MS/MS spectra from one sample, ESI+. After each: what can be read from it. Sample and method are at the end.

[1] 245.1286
{"ions": {"51.025": 233,"65.039": 353,"68.050": [712, "C4H6N+"],"70.028": 272,"70.065": [10000, "C4H8N+"],"71.067": 313,"77.038": [1497, "C6H5+"],"78.043": 302,"91.054": [1282, "C7H7+"],"103.053": [978, "C8H7+"]}}
Call: [M+H]+ of C14H16N2O2; probably cyclo(L-Phe-D-Pro), O=C1NC(Cc2ccccc2)C(=O)N2CCCC12 or a near isomer. Retention 75 s.
Structure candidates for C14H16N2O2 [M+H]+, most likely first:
- 71% cyclo(L-Phe-D-Pro), O=C1NC(Cc2ccccc2)C(=O)N2CCCC12
- 29% none of these

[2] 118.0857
{"ions": {"50.015": 10000,"51.023": [7681, "C4H3+"],"53.937": 840,"55.018": [2386, "C3H3O+"],"58.065": [5400, "C3H8N+"],"64.925": 1975,"73.007": 1547,"74.016": 2432,"79.014": 1033}}
Call: Tentative composition C5H12NO2+. Retention 95 s.

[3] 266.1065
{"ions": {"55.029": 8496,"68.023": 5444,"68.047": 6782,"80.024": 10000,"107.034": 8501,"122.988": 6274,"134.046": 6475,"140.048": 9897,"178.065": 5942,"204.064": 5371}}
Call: Fragments with one fitting formula: 68.023 C2H2N3+, 55.029 C2H3N2+. No formula scored well. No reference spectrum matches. Retention 74 s.

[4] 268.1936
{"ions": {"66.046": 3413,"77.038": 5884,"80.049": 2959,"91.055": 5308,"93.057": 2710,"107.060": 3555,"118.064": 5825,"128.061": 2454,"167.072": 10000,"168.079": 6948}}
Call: No formula scored well. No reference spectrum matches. Retention 110 s.

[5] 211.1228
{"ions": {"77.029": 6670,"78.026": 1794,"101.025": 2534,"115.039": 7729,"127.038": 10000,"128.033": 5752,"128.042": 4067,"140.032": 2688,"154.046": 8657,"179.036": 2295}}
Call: Composition C14H15N2+; not identified further. A better scan would help confirm this. Much of the strong signal is not assigned to this ion. Retention 78 s.

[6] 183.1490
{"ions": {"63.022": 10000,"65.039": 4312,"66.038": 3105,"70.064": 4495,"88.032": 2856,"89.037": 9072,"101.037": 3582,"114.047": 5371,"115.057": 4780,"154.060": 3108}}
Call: Tentative composition C10H19N2O+. A better scan would help confirm this. Retention 69 s.

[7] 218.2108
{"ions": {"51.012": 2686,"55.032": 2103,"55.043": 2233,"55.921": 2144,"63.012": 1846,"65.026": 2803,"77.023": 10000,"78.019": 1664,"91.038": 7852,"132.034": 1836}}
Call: Tentative composition C12H28NO2+. A better scan would help confirm this. Much of the strong signal is not assigned to this ion. Retention 81 s.

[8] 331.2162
{"ions": {"77.039": [1824, "C6H5+"],"143.073": 1815,"144.081": [1832, "C10H10N+"],"157.087": 4609,"158.096": [10000, "C11H12N+"],"171.104": 1941,"258.128": [2507, "C19H16N+"],"285.135": 2839,"299.151": 6323,"300.159": 2915}}
Call: [M]+ of C23H27N2; best candidate, uncertain: CN1C(=CC2=[N+](C)c3ccccc3C2(C)C)C(C)(C)c2ccccc21. Retention 104 s.
Structure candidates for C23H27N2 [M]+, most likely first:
- 59% CN1C(=CC2=[N+](C)c3ccccc3C2(C)C)C(C)(C)c2ccccc21
- 41% none of these

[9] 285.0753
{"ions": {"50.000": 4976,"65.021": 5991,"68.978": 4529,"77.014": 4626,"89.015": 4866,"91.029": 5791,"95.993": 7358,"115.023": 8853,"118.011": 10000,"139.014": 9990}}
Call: Composition C16H13O5+; not identified further. A better scan would help confirm this. Much of the strong signal is not assigned to this ion. Retention 91 s.

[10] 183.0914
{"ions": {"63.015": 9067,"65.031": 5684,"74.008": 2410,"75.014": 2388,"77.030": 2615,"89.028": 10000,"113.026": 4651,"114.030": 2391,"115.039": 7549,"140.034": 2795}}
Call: Tentative composition C12H11N2+. A better scan would help confirm this. Much of the strong signal is not assigned to this ion. Retention 66 s.

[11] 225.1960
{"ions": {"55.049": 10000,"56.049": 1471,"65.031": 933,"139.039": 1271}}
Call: Composition C13H25N2O+; not identified further. A better scan would help confirm this. Much of the strong signal is not assigned to this ion. Retention 119 s.

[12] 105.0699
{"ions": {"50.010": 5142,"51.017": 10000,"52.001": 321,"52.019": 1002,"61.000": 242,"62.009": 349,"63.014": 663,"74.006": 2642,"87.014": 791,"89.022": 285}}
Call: Composition C8H9+; not identified further. Much of the strong signal is not assigned to this ion. Retention 116 s.

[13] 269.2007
{"ions": {"53.038": [2737, "C4H5+"],"65.038": [3042, "C5H5+"],"66.046": 2554,"80.049": [10000, "C5H6N+"],"93.057": 2583,"107.059": [8232, "C6H7N2+"],"118.064": [1952, "C8H8N+"],"166.063": 2214,"167.072": 1780,"168.074": 1729}}
Call: [M+H]+ of C18H24N2, probably 6PPD, CC(C)CC(C)Nc1ccc(Nc2ccccc2)cc1. Likely class: Organonitrogen compounds. Retention 110 s.
Structure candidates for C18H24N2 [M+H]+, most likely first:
- 87% 6PPD, CC(C)CC(C)Nc1ccc(Nc2ccccc2)cc1
- 4% 4-N-hexan-2-yl-1-N-phenylbenzene-1,4-diamine, CCCCC(C)Nc1ccc(Nc2ccccc2)cc1
- 9% none of these

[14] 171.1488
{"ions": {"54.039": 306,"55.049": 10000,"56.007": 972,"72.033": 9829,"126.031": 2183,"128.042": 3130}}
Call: Composition C9H19N2O+; not identified further. A better scan would help confirm this. Much of the strong signal is not assigned to this ion. Retention 91 s.

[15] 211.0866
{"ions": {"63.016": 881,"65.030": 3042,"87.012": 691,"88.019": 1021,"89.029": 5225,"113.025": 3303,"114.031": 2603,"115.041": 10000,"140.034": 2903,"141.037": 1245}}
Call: Tentative composition C13H11N2O+. A better scan would help confirm this. Much of the strong signal is not assigned to this ion. Retention 114 s.

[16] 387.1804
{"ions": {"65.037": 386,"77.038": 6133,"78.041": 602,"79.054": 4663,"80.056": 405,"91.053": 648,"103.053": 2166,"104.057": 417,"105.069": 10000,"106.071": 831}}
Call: Ranked ion formulas (unconfirmed): C23H23N4O2+ 0.29. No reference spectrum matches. Retention 114 s.

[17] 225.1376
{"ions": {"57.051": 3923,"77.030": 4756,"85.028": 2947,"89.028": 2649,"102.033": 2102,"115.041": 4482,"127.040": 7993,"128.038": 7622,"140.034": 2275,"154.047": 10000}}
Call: Composition C15H17N2+; not identified further. A better scan would help confirm this. Much of the strong signal is not assigned to this ion. Retention 86 s.

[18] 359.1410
{"ions": {"55.054": [1772, "C4H7+"],"56.037": 415,"56.056": 381,"63.022": 308,"66.041": 340,"71.060": [10000, "C3H7N2+"],"72.061": 490,"89.036": 356,"91.054": [1429, "C7H7+"],"161.004": [596, "C9H5OS+"]}}
Call: Tentative composition C19H23N2O3S+. Retention 97 s.

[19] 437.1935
{"ions": {"57.071": [7061, "C4H9+"],"93.067": 5288,"103.052": 6152,"117.051": 3770,"117.069": [2773, "C9H9+"],"131.088": 4868,"191.083": 5298,"226.055": 4863,"304.091": 10000,"379.218": 2781}}
Call: Tentative composition C24H30NaO6+. A better scan would help confirm this. Retention 129 s.
Structure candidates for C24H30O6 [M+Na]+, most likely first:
- 24% Eplerenone, COC(=O)C1CC2=CC(=O)CCC2(C)C23OC2CC2(C)C(CCC24CCC(=O)O4)C13
- 76% none of these

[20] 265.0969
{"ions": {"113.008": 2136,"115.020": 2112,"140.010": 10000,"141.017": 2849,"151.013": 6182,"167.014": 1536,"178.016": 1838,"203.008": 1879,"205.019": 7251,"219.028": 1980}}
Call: Tentative composition C16H13N2O2+. A better scan would help confirm this. Much of the strong signal is not assigned to this ion. Retention 76 s.

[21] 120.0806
{"ions": {"50.001": [7656, "C3N+"],"51.009": 10000,"52.011": 917,"60.992": 1390,"61.998": 911,"63.005": 742,"65.021": 1837,"72.986": 931,"77.017": 964,"91.030": 913}}
Call: Composition C8H10N+; not identified further. A better scan would help confirm this. Retention 76 s.

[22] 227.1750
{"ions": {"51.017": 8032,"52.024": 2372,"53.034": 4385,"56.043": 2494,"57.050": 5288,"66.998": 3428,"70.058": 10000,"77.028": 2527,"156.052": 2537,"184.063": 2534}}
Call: Tentative composition C12H23N2O2+. A better scan would help confirm this. Much of the strong signal is not assigned to this ion. Retention 84 s.

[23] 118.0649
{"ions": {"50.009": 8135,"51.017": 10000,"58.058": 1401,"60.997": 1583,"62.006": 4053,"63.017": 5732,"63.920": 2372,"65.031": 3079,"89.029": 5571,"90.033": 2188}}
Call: Tentative composition C8H8N+. Much of the strong signal is not assigned to this ion. Retention 86 s.

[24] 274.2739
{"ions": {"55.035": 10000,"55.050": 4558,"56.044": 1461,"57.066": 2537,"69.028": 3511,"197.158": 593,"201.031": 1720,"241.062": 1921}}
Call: Tentative composition C16H36NO2+. Much of the strong signal is not assigned to this ion. Retention 115 s.

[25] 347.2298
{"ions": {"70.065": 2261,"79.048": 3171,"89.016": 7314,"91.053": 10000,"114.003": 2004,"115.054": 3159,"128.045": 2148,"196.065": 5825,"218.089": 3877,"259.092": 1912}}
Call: Fragments with one fitting formula: 70.065 C4H8N+. No formula scored well. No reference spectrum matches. Retention 102 s.

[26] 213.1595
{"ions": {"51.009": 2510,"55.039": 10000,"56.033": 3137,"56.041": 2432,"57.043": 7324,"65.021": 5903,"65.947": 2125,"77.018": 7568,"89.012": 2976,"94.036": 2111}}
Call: Tentative composition C11H21N2O2+. A better scan would help confirm this. Much of the strong signal is not assigned to this ion. Retention 76 s.

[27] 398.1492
{"ions": {"55.018": [545, "C3H3O+"],"67.052": [794, "C5H7+"],"107.035": 2378,"109.050": 1202,"134.046": 10000,"135.049": 1306,"149.999": 944,"167.025": 1285,"182.050": 1589,"182.080": [559, "C9H12NO3+"]}}
Call: Ion C16H24N5O5S+, likely [M+H]+ of C16H23N5O5S; structure open. Likely class: Purine nucleosides. Retention 73 s.
Structure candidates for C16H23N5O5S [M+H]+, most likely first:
- 14% 2-Methylthioribosyl-trans-zeatin, CSc1nc(NCC=C(C)CO)c2ncn(C3OC(CO)C(O)C3O)c2n1
- 4% C=C(C)CC(O)Nc1nc(SC)nc2c1ncn2C1OC(CO)C(O)C1O
- 82% none of these

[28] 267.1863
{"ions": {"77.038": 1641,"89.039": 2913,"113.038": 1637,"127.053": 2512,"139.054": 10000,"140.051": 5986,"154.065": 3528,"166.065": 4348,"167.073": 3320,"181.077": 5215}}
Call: Likely calcium adduct ion: CaC14H29NO+. Retention 102 s.

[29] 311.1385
{"ions": {"55.017": [1322, "C3H3O+"],"57.045": [1073, "C2H5N2+"],"65.039": [2285, "C5H5+"],"77.038": [10000, "C6H5+"],"79.052": 1969,"85.039": [1567, "C3H5N2O+"],"91.053": [5156, "C7H7+"],"103.054": [4043, "C8H7+"],"107.048": [5063, "C7H7O+"],"113.033": [1530, "C4H5N2O2+"]}}
Call: Tentatively cyclo(L-Tyr-Phe), O=C1NC(Cc2ccc(O)cc2)C(=O)NC1Cc1ccccc1 or a related isomer (C18H18N2O3, [M+H]+). Likely class: Carboxylic acids and derivatives. Retention 74 s.
Structure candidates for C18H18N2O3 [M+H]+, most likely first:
- 33% cyclo(L-Tyr-Phe), O=C1NC(Cc2ccc(O)cc2)C(=O)NC1Cc1ccccc1
- 67% none of these

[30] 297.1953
{"ions": {"65.038": [4141, "C5H5+"],"77.039": [10000, "C6H5+"],"80.046": 2307,"93.055": 3755,"120.080": [2009, "C8H10N+"],"127.052": 2832,"143.076": 2007,"166.064": [2018, "C12H8N+"],"167.069": 6079,"179.067": 2305}}
Call: Ion C19H25N2O+, likely [M+H]+ of C19H24N2O; structure open. A better scan would help confirm this. Retention 99 s.

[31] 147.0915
{"ions": {"50.017": 855,"51.022": [7280, "C4H3+"],"52.031": 1170,"53.039": [1121, "C4H5+"],"65.039": [2030, "C5H5+"],"67.022": 996,"77.038": [10000, "C6H5+"],"78.035": 880,"89.038": [1135, "C7H5+"],"131.060": [944, "C8H7N2+"]}}
Call: [M+H]+ of C9H10N2; best candidate, uncertain: Dimethylbenzimidazole, Cc1cc2nc[nH]c2cc1C. Retention 83 s.
Structure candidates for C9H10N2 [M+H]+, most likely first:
- 50% Dimethylbenzimidazole, Cc1cc2nc[nH]c2cc1C
- 6% 1,3-Dimethylpyrrolo[1,2-a]pyrazine, Cc1cn2cccc2c(C)n1
- 5% 3,4-Dimethylpyrrolo[1,2-a]pyrazine, Cc1ncc2cccn2c1C
- 39% none of these

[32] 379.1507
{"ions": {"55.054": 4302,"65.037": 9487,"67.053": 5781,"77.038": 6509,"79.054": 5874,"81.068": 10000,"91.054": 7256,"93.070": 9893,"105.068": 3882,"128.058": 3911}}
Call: Fragments with one fitting formula: 93.070 C7H9+, 55.054 C4H7+. No formula scored well. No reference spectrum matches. Retention 133 s.

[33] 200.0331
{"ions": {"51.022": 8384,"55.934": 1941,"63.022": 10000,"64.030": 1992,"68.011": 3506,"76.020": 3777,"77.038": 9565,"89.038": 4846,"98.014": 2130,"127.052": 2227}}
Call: Tentative composition C11H6NO3+. Retention 97 s.

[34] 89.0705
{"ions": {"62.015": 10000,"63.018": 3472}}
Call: Tentative composition C3H9N2O+. A better scan would help confirm this. Much of the strong signal is not assigned to this ion. Retention 92 s.

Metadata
Organism or sample type: Antarctic bacteria
Acquired on: Agilent QTOF
Dataset: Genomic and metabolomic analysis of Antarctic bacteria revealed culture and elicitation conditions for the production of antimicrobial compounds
Tags: Metabolome, Antarctic, Bacteria
